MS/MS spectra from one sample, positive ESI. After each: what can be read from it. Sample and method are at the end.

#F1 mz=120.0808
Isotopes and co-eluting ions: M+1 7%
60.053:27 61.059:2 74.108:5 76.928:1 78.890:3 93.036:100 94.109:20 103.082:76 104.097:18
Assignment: Ion formula probably C8H10N+. Possibly formed in the source. Some main peaks are unassigned, so the spectrum may be mixed. tR 899 s. Energy setting: 35.

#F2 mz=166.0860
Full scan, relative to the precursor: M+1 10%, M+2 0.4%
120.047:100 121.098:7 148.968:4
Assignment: Composition C9H12NO2+; not identified further. A better scan would help confirm this. Some main peaks are unassigned, so the spectrum may be mixed. tR 900 s. Energy setting: 35.

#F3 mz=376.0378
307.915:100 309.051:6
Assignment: Composition C15H17Cl3N3O2+; not identified further. A better scan would help confirm this. Some main peaks are unassigned, so the spectrum may be mixed. tR 902 s. Energy setting: 35.

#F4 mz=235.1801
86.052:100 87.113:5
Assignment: Ion formula probably C14H23N2O+. Some main peaks are unassigned, so the spectrum may be mixed. tR 903 s. Energy setting: 35.

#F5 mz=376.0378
307.974:100[C10H9Cl3N3O2+ (loss of C5H8)] 308.987:4
Assignment: [M+H]+ of C15H16Cl3N3O2, probably Prochloraz, CCCN(CCOc1c(Cl)cc(Cl)cc1Cl)C(=O)n1ccnc1. A better scan would help confirm this. Estimated probability 0.82. tR 903 s. Energy setting: 35.
Ranked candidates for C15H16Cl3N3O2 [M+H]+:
  Prochloraz, CCCN(CCOc1c(Cl)cc(Cl)cc1Cl)C(=O)n1ccnc1, p=0.82
  something else, p=0.18

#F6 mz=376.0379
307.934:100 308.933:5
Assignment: Composition C15H17Cl3N3O2+; not identified further. A better scan would help confirm this. Some main peaks are unassigned, so the spectrum may be mixed. tR 905 s. Energy setting: 35.

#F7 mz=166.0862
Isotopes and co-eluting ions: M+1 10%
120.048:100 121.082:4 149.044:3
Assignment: Ion formula probably C9H12NO2+. A better scan would help confirm this. Some main peaks are unassigned, so the spectrum may be mixed. tR 906 s. Energy setting: 35.

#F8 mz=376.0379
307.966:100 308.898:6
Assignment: [M+H]+ of C15H16Cl3N3O2, probably Prochloraz, CCCN(CCOc1c(Cl)cc(Cl)cc1Cl)C(=O)n1ccnc1. A better scan would help confirm this. Estimated probability 0.81. tR 907 s. Energy setting: 35.
Ranked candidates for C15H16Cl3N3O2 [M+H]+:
  Prochloraz, CCCN(CCOc1c(Cl)cc(Cl)cc1Cl)C(=O)n1ccnc1, p=0.81
  something else, p=0.19

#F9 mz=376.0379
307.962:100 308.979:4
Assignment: Ion formula probably C15H17Cl3N3O2+. A better scan would help confirm this. Some main peaks are unassigned, so the spectrum may be mixed. tR 908 s. Energy setting: 35.

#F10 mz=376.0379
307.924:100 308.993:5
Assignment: Likely inorganic or metal-containing ion. A better scan would help confirm this. Estimated probability 0.78. tR 910 s. Energy setting: 35.

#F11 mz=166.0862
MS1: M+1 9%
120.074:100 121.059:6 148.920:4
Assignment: Ion formula probably C9H12NO2+. A better scan would help confirm this. Some main peaks are unassigned, so the spectrum may be mixed. tR 910 s. Energy setting: 35.

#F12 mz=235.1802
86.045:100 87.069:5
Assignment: Ion formula probably C14H23N2O+. Some main peaks are unassigned, so the spectrum may be mixed. tR 911 s. Energy setting: 35.

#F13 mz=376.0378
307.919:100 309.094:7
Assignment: Likely inorganic or metal-containing ion. A better scan would help confirm this. Estimated probability 0.78. tR 911 s. Energy setting: 35.

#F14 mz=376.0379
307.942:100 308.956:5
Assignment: Likely inorganic or metal-containing ion. A better scan would help confirm this. Estimated probability 0.78. tR 913 s. Energy setting: 35.

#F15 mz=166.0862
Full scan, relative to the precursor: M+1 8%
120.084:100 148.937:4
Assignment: Ion formula probably C9H12NO2+. A better scan would help confirm this. tR 914 s. Energy setting: 35.

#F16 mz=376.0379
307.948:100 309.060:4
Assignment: Likely inorganic or metal-containing ion. A better scan would help confirm this. Estimated probability 0.78. tR 915 s. Energy setting: 35.

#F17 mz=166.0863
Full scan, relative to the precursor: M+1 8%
120.082:100[C8H10N+ (loss of CH2O2)] 148.855:5
Assignment: Ion formula probably C9H12NO2+. A better scan would help confirm this. Estimated probability 0.72. tR 915 s. Energy setting: 35.

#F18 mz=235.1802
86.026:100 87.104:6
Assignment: Ion formula probably C14H23N2O+. Some main peaks are unassigned, so the spectrum may be mixed. tR 916 s. Energy setting: 35.

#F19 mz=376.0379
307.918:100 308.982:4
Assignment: Likely inorganic or metal-containing ion. A better scan would help confirm this. Estimated probability 0.78. tR 916 s. Energy setting: 35.

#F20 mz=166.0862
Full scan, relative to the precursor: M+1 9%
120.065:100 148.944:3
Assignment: Ion formula probably C9H12NO2+. A better scan would help confirm this. Some main peaks are unassigned, so the spectrum may be mixed. tR 917 s. Energy setting: 35.

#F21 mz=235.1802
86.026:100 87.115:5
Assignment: Ion formula probably C14H23N2O+. Some main peaks are unassigned, so the spectrum may be mixed. tR 918 s. Energy setting: 35.

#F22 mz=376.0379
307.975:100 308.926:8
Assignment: Likely inorganic or metal-containing ion. A better scan would help confirm this. Estimated probability 0.78. tR 918 s. Energy setting: 35.

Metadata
Organism listed for the study: Cucurbita maxima
Acquired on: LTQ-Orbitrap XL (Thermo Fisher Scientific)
This injection: isolate: KDRI2022_SE67_CM0001; tissue: fruit; treatment: raw; organism: Cucurbita maxima
Dataset: LC-MS analysis of boiled squash
Repository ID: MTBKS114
